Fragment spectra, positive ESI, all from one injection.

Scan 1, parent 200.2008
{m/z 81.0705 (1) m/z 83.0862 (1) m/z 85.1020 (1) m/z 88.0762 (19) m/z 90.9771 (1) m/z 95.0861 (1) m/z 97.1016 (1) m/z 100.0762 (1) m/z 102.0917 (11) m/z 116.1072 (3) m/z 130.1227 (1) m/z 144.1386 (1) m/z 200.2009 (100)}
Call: Likely Dodecanamide, CCCCCCCCCCCC(N)=O or a close isomer (C12H25NO, [M+H]+). Class: Fatty Acyls. Retention time: 10.0 min.
Ranked candidates for C12H25NO [M+H]+: Dodecanamide, CCCCCCCCCCCC(N)=O: 0.82; other: 0.18
Peak assignments: m/z 83.0862 C6H11+ (loss of C6H15NO); m/z 88.0762 C4H10NO+ (loss of C8H16); m/z 95.0861 C7H11+ (loss of C5H15NO); m/z 102.0917 C5H12NO+ (loss of C7H14); m/z 116.1072 C6H14NO+ (loss of C6H12); m/z 130.1227 C7H16NO+ (loss of C5H10); m/z 200.2009 C12H26NO+ (precursor)

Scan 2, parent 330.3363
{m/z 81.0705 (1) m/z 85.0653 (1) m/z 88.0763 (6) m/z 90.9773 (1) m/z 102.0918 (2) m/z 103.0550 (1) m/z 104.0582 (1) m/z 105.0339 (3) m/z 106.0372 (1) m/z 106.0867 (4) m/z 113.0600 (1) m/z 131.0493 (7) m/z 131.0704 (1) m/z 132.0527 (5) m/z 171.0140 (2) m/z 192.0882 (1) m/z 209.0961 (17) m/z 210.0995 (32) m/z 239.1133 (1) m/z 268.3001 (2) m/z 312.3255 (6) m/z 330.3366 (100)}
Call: C20H44NO2+; most likely C20H40O2 as [M+NH4]+. No structure assigned. Retention time: 10.3 min.

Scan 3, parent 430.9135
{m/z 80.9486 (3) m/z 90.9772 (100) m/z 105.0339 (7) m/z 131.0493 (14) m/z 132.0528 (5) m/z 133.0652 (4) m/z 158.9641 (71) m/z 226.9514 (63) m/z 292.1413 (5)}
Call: Likely salt cluster ion: C6H6O12Na7+. Retention time: 10.4 min.

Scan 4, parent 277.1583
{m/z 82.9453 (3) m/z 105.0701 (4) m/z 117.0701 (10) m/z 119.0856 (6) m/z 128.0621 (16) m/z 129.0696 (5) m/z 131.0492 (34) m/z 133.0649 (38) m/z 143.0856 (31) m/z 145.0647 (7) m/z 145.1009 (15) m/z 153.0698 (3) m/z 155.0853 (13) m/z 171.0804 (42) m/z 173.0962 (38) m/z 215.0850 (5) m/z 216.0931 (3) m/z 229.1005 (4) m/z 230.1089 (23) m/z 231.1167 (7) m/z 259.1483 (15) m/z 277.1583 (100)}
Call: Ion formula probably C20H21O+. Retention time: 10.6 min.
Peak assignments: m/z 105.0701 C8H9+ (loss of C12H12O); m/z 117.0701 C9H9+ (loss of C11H12O); m/z 119.0856 C9H11+ (loss of C11H10O); m/z 128.0621 C10H8+•; m/z 129.0696 C10H9+ (loss of C10H12O); m/z 131.0492 C9H7O+ (loss of C11H14); m/z 133.0649 C9H9O+ (loss of C11H12); m/z 143.0856 C11H11+ (loss of C9H10O); m/z 145.0647 C10H9O+ (loss of C10H12); m/z 145.1009 C11H13+ (loss of C9H8O); m/z 153.0698 C12H9+ (loss of C8H12O); m/z 155.0853 C12H11+ (loss of C8H10O); m/z 171.0804 C12H11O+ (loss of C8H10); m/z 173.0962 C12H13O+ (loss of C8H8); m/z 230.1089 C18H14+•; m/z 231.1167 C18H15+ (loss of C2H6O); m/z 259.1483 C20H19+ (loss of H2O); m/z 277.1583 C20H21O+ (precursor)

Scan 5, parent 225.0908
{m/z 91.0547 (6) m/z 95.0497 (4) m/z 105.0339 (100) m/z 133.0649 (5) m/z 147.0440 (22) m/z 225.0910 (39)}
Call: [M+H]+ of C15H12O2, probably Dibenzoylmethane, O=C(CC(=O)c1ccccc1)c1ccccc1. Retention time: 10.4 min.
Ranked candidates for C15H12O2 [M+H]+: Dibenzoylmethane, O=C(CC(=O)c1ccccc1)c1ccccc1: 0.77; other: 0.23
Peak assignments: m/z 91.0547 C7H7+ (loss of C8H6O2); m/z 95.0497 C6H7O+ (loss of C9H6O); m/z 105.0339 C7H5O+ benzoyl; m/z 133.0649 C9H9O+ (loss of C6H4O); m/z 147.0440 C9H7O2+ from *C(=O)CC(=O)c1ccccc1; m/z 225.0910 C15H13O2+ (precursor)

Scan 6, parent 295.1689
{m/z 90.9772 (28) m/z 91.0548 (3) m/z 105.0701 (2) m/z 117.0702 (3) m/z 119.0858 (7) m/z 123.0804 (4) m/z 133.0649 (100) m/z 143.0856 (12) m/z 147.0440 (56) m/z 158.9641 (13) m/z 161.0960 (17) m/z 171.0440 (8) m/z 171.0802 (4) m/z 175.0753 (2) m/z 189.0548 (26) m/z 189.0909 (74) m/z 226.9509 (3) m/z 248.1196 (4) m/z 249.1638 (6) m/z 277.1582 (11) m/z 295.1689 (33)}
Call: [M+H]+ of C20H22O2; best candidate, uncertain: 1,4-bis(4-ethylphenyl)butane-1,4-dione, CCc1ccc(C(=O)CCC(=O)c2ccc(CC)cc2)cc1. Retention time: 10.6 min.
Ranked candidates for C20H22O2 [M+H]+: 1,4-bis(4-ethylphenyl)butane-1,4-dione, CCc1ccc(C(=O)CCC(=O)c2ccc(CC)cc2)cc1: 0.66; other: 0.34
Peak assignments: m/z 119.0858 C9H11+ (loss of C11H12O2); m/z 123.0804 C8H11O+ (loss of C12H12O); m/z 133.0649 C9H9O+ (loss of C11H14O); m/z 143.0856 C11H11+ (loss of C9H12O2); m/z 147.0440 C9H7O2+ (loss of C11H16); m/z 161.0960 C11H13O+ (loss of C9H10O); m/z 171.0440 C11H7O2+ (loss of C9H16); m/z 171.0802 C12H11O+ (loss of C8H12O); m/z 189.0909 C12H13O2+ (loss of C8H10); m/z 249.1638 C19H21+ (loss of CH2O2); m/z 295.1689 C20H23O2+ (precursor)

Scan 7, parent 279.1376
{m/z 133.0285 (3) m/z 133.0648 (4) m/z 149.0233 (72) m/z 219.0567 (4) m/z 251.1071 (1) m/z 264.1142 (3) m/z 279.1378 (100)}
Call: Ranked ion formulas (unconfirmed): C11H23N2O4S+ (100% of fragment height). Small ions: 133.0648 C9H9O+. Retention time: 10.6 min.

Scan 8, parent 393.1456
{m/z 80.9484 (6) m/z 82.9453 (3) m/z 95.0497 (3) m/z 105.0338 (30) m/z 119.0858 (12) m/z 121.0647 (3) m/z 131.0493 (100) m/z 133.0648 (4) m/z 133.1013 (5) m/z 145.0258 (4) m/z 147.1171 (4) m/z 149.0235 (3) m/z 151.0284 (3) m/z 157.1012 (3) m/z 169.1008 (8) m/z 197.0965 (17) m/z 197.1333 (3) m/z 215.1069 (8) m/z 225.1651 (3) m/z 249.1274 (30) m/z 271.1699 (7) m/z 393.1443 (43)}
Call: Ranked ion formulas (unconfirmed): C20H26O6P+ (82% of fragment height). Small ions: 133.1013 C10H13+, 119.0858 C9H11+. Retention time: 10.6 min.

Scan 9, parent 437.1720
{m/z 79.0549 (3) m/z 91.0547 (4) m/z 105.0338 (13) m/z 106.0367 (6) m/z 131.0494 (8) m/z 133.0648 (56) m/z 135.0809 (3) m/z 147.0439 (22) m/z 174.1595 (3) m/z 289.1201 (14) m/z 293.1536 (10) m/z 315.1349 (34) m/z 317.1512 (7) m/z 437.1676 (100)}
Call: Small ions: 135.0809 C9H11O+, 133.0648 C9H9O+, 91.0547 C7H7+. Retention time: 10.6 min.

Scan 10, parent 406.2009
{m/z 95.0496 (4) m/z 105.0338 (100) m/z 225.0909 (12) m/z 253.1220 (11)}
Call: C25H28NO4+; most likely C25H24O4 as [M+NH4]+. No structure assigned. Class: Depsides and depsidones. Retention time: 10.6 min.
Peak assignments: m/z 105.0338 C7H5O+; m/z 225.0909 C15H13O2+ (loss of C10H15NO2)

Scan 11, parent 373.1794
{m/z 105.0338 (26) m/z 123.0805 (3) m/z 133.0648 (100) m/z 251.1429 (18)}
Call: Ion formula probably C25H25O3+. Retention time: 10.7 min.
Peak assignments: m/z 105.0338 C7H5O+; m/z 133.0648 C9H9O+; m/z 251.1429 C18H19O+ (loss of C7H6O2)

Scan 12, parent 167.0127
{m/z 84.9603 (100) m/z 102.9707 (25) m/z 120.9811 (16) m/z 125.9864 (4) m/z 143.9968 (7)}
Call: Reads as inorganic or metal-containing ion. Retention time: 9.7 min.

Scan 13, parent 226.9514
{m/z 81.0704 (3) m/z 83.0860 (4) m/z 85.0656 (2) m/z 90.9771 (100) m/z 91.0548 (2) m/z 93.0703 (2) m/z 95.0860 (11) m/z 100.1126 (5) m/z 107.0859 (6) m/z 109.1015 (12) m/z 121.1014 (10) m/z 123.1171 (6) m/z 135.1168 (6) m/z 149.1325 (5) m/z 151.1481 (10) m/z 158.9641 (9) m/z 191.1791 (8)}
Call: Likely salt cluster ion: C3H3O6Na4+. Retention time: 9.6 min.

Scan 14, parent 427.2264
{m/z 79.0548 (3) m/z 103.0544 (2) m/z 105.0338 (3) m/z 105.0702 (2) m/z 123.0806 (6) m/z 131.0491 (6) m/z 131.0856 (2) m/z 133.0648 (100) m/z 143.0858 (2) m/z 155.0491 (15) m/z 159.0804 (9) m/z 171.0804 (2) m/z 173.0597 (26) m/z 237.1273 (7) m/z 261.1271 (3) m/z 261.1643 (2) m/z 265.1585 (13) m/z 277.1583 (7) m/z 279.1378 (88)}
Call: Ranked ion formulas (unconfirmed): C21H35N2O5S+ (98% of fragment height). Small ions: 133.0648 C9H9O+, 131.0491 C9H7O+, 123.0806 C8H11O+. Retention time: 10.7 min.

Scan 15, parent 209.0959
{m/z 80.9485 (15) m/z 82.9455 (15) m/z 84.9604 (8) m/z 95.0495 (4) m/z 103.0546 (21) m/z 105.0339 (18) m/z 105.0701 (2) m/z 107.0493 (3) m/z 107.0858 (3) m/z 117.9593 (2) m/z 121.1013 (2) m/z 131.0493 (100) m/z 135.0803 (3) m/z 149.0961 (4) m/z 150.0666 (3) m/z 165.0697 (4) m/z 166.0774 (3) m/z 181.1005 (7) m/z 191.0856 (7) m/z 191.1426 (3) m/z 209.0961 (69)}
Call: [M+H]+ of C15H12O; best candidate, uncertain: Chalcone, O=C(C=Cc1ccccc1)c1ccccc1. Class: Linear 1,3-diarylpropanoids. Retention time: 10.3 min.
Ranked candidates for C15H12O [M+H]+: Chalcone, O=C(C=Cc1ccccc1)c1ccccc1: 0.57; other: 0.43
Peak assignments: m/z 103.0546 C8H7+ (loss of C7H6O); m/z 105.0339 C7H5O+ (loss of C8H8); m/z 131.0493 C9H7O+ (loss of C6H6); m/z 191.0856 C15H11+ (loss of H2O); m/z 209.0961 C15H13O+ (precursor)

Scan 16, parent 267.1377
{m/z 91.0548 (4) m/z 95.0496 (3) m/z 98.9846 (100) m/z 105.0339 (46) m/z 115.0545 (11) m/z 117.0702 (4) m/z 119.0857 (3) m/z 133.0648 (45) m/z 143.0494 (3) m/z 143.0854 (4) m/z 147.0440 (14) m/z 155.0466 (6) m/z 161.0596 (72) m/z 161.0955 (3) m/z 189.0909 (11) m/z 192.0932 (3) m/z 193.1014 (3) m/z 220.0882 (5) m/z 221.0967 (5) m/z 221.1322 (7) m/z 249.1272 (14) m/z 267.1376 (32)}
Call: C18H19O2+; most likely C18H18O2 as [M+H]+. No structure assigned. Retention time: 10.2 min.
Peak assignments: m/z 105.0339 C7H5O+ (loss of C11H14O); m/z 115.0545 C9H7+ (loss of C9H12O2); m/z 117.0702 C9H9+ (loss of C9H10O2); m/z 133.0648 C9H9O+ (loss of C9H10O); m/z 147.0440 C9H7O2+ (loss of C9H12); m/z 161.0596 C10H9O2+ (loss of C8H10); m/z 189.0909 C12H13O2+ (loss of C6H6); m/z 221.0967 C16H13O+ (loss of C2H6O); m/z 221.1322 C17H17+ (loss of CH2O2); m/z 249.1272 C18H17O+ (loss of H2O); m/z 267.1376 C18H19O2+ (precursor)

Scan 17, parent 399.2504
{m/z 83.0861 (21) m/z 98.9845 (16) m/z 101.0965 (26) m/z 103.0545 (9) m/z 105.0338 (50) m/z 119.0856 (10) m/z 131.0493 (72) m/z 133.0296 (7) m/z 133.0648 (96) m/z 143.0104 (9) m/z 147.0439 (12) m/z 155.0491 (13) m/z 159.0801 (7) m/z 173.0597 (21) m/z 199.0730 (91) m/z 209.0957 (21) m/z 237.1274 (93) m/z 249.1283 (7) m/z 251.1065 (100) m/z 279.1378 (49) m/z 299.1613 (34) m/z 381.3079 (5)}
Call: Ion formula probably C18H40O7P+. Class: Organic phosphoric acids and derivatives. Retention time: 10.4 min.
Peak assignments: m/z 83.0861 C6H11+; m/z 98.9845 H4O4P+; m/z 101.0965 C6H13O+; m/z 103.0545 C8H7+; m/z 105.0338 C7H5O+; m/z 119.0856 C9H11+; m/z 131.0493 C9H7O+; m/z 133.0296 C8H5O2+; m/z 133.0648 C9H9O+; m/z 143.0104 C2H8O5P+; m/z 147.0439 C9H7O2+; m/z 159.0801 C11H11O+; m/z 199.0730 C6H16O5P+

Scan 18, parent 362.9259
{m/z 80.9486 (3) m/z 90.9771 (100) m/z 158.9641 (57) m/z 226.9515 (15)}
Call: Likely salt cluster ion: C5H5O10Na6+. Retention time: 10.5 min.

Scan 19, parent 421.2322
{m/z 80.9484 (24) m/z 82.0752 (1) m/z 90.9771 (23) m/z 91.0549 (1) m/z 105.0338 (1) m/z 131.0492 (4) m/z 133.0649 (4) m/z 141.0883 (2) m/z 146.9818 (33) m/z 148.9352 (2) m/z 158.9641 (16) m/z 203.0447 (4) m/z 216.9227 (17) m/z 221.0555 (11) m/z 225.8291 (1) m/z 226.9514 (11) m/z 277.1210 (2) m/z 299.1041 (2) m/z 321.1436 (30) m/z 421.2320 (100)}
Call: [M+Na]+ of C18H39O7P, probably Tri(butoxyethyl)phosphate, CCCCOCCOP(=O)(OCCOCCCC)OCCOCCCC. Retention time: 10.4 min.

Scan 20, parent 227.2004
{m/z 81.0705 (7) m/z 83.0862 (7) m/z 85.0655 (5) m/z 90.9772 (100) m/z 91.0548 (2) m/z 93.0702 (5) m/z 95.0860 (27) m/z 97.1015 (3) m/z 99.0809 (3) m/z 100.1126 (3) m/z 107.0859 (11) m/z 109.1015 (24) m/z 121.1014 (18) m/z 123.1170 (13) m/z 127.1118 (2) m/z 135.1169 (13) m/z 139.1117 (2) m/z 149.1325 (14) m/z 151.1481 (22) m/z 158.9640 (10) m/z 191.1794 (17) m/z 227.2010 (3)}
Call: C14H27O2+; most likely C14H26O2 as [M+H]+. No structure assigned. Retention time: 9.6 min.
Peak assignments: m/z 81.0705 C6H9+ (loss of C8H18O2); m/z 83.0862 C6H11+ (loss of C8H16O2); m/z 85.0655 C5H9O+ (loss of C9H18O); m/z 93.0702 C7H9+ (loss of C7H18O2); m/z 95.0860 C7H11+ (loss of C7H16O2); m/z 107.0859 C8H11+ (loss of C6H16O2); m/z 109.1015 C8H13+ (loss of C6H14O2); m/z 121.1014 C9H13+ (loss of C5H14O2); m/z 123.1170 C9H15+ (loss of C5H12O2); m/z 149.1325 C11H17+ (loss of C3H10O2); m/z 151.1481 C11H19+ (loss of C3H8O2); m/z 191.1794 C14H23+ (loss of 2 H2O); m/z 227.2010 C14H27O2+ (precursor)

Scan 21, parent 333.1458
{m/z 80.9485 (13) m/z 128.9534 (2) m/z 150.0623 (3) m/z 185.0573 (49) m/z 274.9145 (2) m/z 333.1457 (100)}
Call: Ion formula probably C20H22NaO3+. Retention time: 10.1 min.
Ranked candidates for C20H22O3 [M+Na]+: Avobenzone, COc1ccc(C(=O)CC(=O)c2ccc(C(C)(C)C)cc2)cc1: 0.30; other: 0.70
Peak assignments: m/z 185.0573 C10H10NaO2+ (loss of C10H12O); m/z 333.1457 C20H22NaO3+ (precursor)

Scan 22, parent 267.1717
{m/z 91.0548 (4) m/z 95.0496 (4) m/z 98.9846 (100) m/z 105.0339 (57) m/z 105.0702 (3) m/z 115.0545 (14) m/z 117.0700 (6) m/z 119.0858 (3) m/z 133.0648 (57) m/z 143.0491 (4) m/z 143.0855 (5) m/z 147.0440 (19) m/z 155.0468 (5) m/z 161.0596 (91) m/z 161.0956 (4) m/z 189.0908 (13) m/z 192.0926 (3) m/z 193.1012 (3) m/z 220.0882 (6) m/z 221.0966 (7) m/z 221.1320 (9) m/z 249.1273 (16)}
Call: C12H28O4P+; most likely C12H27O4P as [M+H]+. No structure assigned. Retention time: 10.2 min.

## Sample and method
Source given for the study: environmental samples
Instrument: Q Exactive
Preparation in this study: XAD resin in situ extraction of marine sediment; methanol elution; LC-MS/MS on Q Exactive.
Study design: Marine sediment was sampled with XAD resin used for in situ extraction of metabolites, and analysed by LC-MS/MS. Runs include sediment extracts, blanks, process controls and a QC.
Material: marine sediment
Extract: XAD resin in situ extraction
Study: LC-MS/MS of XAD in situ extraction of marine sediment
Keywords: XAD resine, Marine sediment, LC-MS/MS
MassIVE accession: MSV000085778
